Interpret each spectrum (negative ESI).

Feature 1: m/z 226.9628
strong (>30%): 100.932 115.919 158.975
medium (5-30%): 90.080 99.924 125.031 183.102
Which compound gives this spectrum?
Reads as inorganic or metal-containing ion. The spectrum may be mixed. RT 1.3 min. CE 25.

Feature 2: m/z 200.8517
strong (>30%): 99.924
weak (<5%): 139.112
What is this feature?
Reads as inorganic or metal-containing ion. A better scan would help confirm this. The spectrum may be mixed. RT 1.4 min. CE 25.

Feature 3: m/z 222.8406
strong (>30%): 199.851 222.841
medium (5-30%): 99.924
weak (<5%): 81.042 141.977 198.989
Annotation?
Reads as inorganic or metal-containing ion. RT 1.3 min. CE 25.

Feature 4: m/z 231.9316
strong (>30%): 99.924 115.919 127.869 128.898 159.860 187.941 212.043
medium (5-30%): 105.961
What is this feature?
Reads as inorganic or metal-containing ion. RT 1.3 min. CE 25.

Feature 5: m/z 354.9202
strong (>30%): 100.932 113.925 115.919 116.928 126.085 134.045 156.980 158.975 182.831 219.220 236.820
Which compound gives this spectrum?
Reads as inorganic or metal-containing ion. RT 1.4 min. CE 25.

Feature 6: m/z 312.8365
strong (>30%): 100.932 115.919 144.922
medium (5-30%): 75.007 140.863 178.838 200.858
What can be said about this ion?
Reads as inorganic or metal-containing ion. The spectrum may be mixed. RT 1.3 min. CE 25.

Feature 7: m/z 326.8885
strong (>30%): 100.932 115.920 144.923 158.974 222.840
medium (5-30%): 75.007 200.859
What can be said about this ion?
Reads as inorganic or metal-containing ion. RT 1.4 min. CE 25.

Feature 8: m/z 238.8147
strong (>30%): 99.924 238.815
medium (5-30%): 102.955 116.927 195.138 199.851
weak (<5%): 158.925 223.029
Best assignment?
Reads as inorganic or metal-containing ion. RT 1.3 min. CE 25.

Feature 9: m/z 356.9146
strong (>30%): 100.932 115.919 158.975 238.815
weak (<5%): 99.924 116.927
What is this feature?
Reads as inorganic or metal-containing ion. RT 1.3 min. CE 25.

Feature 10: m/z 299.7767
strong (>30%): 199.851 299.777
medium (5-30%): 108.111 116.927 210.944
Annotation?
Reads as inorganic or metal-containing ion. RT 1.3 min. CE 25.

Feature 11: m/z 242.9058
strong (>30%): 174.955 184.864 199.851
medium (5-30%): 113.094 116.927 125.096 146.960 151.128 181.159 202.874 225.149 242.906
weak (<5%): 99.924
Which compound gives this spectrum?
Reads as inorganic or metal-containing ion. RT 1.4 min. CE 25.

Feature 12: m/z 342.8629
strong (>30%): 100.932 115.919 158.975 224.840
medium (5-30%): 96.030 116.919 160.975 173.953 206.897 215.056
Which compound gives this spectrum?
Reads as inorganic or metal-containing ion. The spectrum may be mixed. RT 1.4 min. CE 25.

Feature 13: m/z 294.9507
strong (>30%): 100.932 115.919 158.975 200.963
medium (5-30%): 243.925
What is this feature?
Reads as inorganic or metal-containing ion. RT 1.4 min. CE 25.

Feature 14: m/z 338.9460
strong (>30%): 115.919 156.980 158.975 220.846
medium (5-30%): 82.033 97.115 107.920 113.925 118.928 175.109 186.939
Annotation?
Reads as inorganic or metal-containing ion. The spectrum may be mixed. RT 1.4 min. CE 25.

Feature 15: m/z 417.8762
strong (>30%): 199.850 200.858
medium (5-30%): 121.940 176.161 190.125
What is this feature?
Reads as inorganic or metal-containing ion. RT 1.3 min. CE 25.

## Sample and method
Acquired on: Thermo Q Exactive Orbitrap
Run type: pooled QC
Method: negative ion mode
Sample metadata: chromatography: Reversed phase; ACQUITY UPLC CSH C18 (150 x 2.1mm,1.7um); sample source: Renal cancer cells (RCC4) Factor Value[Ion; material: Renal cancer cells (RCC4)
Title: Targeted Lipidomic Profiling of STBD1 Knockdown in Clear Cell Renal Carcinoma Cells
